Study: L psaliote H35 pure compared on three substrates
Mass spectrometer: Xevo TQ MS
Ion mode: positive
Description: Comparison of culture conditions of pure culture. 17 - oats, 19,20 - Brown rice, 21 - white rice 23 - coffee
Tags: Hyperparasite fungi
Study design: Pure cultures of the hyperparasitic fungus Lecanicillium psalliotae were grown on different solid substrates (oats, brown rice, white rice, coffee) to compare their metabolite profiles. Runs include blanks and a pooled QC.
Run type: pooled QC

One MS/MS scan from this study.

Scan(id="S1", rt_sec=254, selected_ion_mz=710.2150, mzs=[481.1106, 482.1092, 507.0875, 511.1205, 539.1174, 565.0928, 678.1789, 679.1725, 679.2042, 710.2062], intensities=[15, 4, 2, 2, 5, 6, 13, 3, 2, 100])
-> Precursor loses CH5N to 679.1725. No formula scored well. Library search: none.
